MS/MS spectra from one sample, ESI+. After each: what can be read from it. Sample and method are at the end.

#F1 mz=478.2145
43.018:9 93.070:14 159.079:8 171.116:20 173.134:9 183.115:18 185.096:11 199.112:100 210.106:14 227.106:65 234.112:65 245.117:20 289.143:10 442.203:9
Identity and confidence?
Fragments with one fitting formula: 171.116 C13H15+, 93.070 C7H9+, 43.018 C2H3O+. Observed at 6.0 min.

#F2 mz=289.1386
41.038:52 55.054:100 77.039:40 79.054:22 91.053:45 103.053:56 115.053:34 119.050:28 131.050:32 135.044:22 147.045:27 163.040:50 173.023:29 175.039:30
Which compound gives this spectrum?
Formula candidates: C12H21N2O6+, score 0.47. Fragments with one fitting formula: 103.053 C8H7+, 91.053 C7H7+, 79.054 C6H7+, 77.039 C6H5+, 55.054 C4H7+, 41.038 C3H5+. Observed at 6.1 min.

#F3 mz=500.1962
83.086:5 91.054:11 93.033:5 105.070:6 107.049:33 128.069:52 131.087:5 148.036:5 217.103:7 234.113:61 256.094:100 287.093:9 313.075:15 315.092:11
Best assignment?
Reads as metal adduct ion. Confidence 0.51. Observed at 6.0 min.

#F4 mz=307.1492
41.038:23[C3H5+] 55.054:80[C4H7+] 69.070:26[C5H9+] 91.054:26[C7H7+] 119.049:16[C8H7O+ loss of C7H17NaO4] 131.049:15[C9H7O+ loss of C6H17NaO4] 157.028:18 163.039:32[C9H7O3+ loss of C6H17NaO2] 173.023:30 175.039:100 187.039:62 189.055:23 191.033:22 201.054:32
Identity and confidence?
Ion formula probably C15H24NaO5+. This spectrum alone may not be enough to confirm it. Confidence 0.56. Observed at 6.0 min.

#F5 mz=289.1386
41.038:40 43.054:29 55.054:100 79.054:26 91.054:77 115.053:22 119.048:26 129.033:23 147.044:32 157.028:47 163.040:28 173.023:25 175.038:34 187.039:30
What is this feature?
Fragments with one fitting formula: 91.054 C7H7+, 79.054 C6H7+, 55.054 C4H7+, 43.054 C3H7+, 41.038 C3H5+. Observed at 6.0 min.

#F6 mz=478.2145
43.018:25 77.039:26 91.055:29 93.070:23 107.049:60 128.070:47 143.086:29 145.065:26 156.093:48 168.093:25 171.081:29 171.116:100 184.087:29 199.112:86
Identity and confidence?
Fragments with one fitting formula: 171.116 C13H15+, 143.086 C11H11+, 93.070 C7H9+, 91.055 C7H7+, 77.039 C6H5+, 43.018 C2H3O+. Observed at 6.0 min.

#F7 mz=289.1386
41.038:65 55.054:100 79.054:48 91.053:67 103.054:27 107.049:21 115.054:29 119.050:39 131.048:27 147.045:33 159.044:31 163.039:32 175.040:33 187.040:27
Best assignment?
Formula candidates: C12H21N2O6+, score 0.47. Fragments with one fitting formula: 103.054 C8H7+, 91.053 C7H7+, 79.054 C6H7+, 55.054 C4H7+, 41.038 C3H5+. Observed at 6.1 min.

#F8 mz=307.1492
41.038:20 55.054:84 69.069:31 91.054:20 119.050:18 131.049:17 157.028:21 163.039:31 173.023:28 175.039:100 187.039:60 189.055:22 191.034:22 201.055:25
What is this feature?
Fragments with one fitting formula: 91.054 C7H7+, 69.069 C5H9+, 55.054 C4H7+, 41.038 C3H5+. Observed at 6.0 min.

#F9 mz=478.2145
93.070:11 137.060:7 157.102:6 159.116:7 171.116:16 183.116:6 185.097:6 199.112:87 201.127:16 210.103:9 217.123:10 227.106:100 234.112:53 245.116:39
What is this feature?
Fragments with one fitting formula: 171.116 C13H15+, 159.116 C12H15+, 157.102 C12H13+, 137.060 C8H9O2+, 93.070 C7H9+. Observed at 6.0 min.

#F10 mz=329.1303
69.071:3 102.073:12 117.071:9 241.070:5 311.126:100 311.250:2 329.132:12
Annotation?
Ion formula probably C18H21N2O2S+. A better scan would help confirm this. Some main peaks are unassigned, so the spectrum may be mixed. Observed at 6.1 min.

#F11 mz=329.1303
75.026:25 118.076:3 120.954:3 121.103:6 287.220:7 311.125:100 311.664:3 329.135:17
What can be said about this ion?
Ion formula probably C18H21N2O2S+. A better scan would help confirm this. Some main peaks are unassigned, so the spectrum may be mixed. Observed at 6.1 min.

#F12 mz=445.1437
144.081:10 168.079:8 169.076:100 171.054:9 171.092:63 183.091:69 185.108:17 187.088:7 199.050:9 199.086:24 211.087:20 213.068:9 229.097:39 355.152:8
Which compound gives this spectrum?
Fragments with one fitting formula: 144.081 C10H10N+. Observed at 6.1 min.

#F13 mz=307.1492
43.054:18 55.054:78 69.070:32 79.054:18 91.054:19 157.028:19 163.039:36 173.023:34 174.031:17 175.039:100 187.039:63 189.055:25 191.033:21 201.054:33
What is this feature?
Fragments with one fitting formula: 91.054 C7H7+, 79.054 C6H7+, 69.070 C5H9+, 55.054 C4H7+, 43.054 C3H7+. Observed at 6.0 min.

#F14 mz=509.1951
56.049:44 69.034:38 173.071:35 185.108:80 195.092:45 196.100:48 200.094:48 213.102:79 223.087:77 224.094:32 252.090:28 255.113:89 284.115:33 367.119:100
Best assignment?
Fragments with one fitting formula: 56.049 C3H6N+. Observed at 6.1 min.

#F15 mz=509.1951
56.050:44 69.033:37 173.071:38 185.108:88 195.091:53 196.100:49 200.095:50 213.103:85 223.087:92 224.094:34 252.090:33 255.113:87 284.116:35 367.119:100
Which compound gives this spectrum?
Fragments with one fitting formula: 56.050 C3H6N+. Observed at 6.1 min.

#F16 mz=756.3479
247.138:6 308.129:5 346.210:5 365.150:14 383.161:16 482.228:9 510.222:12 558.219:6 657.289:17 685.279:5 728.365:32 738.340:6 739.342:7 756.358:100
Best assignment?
Neutral losses: H2O to 738.340. Observed at 6.0 min.

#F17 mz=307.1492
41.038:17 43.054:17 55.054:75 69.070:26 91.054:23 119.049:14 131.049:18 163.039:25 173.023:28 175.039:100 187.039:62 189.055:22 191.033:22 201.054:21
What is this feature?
Fragments with one fitting formula: 91.054 C7H7+, 69.070 C5H9+, 55.054 C4H7+, 43.054 C3H7+, 41.038 C3H5+. Observed at 6.1 min.

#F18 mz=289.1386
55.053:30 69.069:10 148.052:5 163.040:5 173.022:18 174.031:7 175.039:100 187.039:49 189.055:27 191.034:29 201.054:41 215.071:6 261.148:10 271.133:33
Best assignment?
Fragments with one fitting formula: 69.069 C5H9+, 55.053 C4H7+. Observed at 6.1 min.

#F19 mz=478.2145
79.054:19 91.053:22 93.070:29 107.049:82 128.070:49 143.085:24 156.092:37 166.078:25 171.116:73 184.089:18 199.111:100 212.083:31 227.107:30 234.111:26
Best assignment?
Fragments with one fitting formula: 171.116 C13H15+, 93.070 C7H9+, 91.053 C7H7+, 79.054 C6H7+. Observed at 6.0 min.

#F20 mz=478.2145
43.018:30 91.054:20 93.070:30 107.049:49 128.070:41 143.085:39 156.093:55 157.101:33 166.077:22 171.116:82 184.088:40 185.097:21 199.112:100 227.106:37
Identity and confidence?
Fragments with one fitting formula: 171.116 C13H15+, 157.101 C12H13+, 143.085 C11H11+, 93.070 C7H9+, 91.054 C7H7+, 43.018 C2H3O+. Observed at 6.0 min.

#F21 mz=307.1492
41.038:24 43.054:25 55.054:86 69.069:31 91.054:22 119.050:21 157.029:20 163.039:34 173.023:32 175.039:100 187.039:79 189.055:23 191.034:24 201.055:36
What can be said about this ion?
Fragments with one fitting formula: 91.054 C7H7+, 69.069 C5H9+, 55.054 C4H7+, 43.054 C3H7+, 41.038 C3H5+. Observed at 6.0 min.

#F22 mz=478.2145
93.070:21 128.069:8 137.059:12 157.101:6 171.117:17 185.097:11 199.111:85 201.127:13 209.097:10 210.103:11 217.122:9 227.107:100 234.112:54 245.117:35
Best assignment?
Fragments with one fitting formula: 171.117 C13H15+, 157.101 C12H13+, 93.070 C7H9+. Observed at 6.0 min.

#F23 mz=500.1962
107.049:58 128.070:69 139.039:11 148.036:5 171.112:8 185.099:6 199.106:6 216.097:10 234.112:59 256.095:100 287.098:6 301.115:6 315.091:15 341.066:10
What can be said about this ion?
Reads as metal adduct ion. Confidence 0.51. Observed at 6.0 min.

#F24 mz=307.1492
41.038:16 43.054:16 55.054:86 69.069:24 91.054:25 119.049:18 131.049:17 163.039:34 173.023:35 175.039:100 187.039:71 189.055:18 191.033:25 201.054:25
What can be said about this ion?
Fragments with one fitting formula: 91.054 C7H7+, 69.069 C5H9+, 55.054 C4H7+, 43.054 C3H7+, 41.038 C3H5+. Observed at 6.1 min.

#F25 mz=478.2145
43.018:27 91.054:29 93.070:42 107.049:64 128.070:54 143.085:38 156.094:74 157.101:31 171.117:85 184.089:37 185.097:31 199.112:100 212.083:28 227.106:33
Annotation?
Fragments with one fitting formula: 171.117 C13H15+, 157.101 C12H13+, 143.085 C11H11+, 93.070 C7H9+, 91.054 C7H7+, 43.018 C2H3O+. Observed at 6.0 min.

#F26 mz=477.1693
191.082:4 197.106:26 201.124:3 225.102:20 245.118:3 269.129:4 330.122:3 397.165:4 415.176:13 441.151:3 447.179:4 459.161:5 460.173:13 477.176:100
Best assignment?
Neutral losses: H2O to 459.161. Observed at 5.9 min.

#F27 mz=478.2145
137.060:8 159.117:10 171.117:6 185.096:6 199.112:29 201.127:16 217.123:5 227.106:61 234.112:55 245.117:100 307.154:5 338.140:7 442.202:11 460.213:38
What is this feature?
Fragments with one fitting formula: 171.117 C13H15+, 159.117 C12H15+. Observed at 6.0 min.

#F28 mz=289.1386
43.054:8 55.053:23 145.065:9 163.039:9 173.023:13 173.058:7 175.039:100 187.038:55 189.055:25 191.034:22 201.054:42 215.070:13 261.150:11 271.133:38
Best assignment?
Fragments with one fitting formula: 55.053 C4H7+, 43.054 C3H7+. Observed at 6.0 min.

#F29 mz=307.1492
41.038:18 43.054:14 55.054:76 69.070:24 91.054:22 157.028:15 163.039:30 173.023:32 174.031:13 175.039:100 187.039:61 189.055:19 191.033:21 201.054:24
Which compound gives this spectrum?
Ion formula probably C15H24NaO5+. This spectrum alone may not be enough to confirm it. Observed at 6.0 min.

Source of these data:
Species: Penicillium atrosanguineum
Acquired on: 6545 Q-TOF LC/MS
Preparation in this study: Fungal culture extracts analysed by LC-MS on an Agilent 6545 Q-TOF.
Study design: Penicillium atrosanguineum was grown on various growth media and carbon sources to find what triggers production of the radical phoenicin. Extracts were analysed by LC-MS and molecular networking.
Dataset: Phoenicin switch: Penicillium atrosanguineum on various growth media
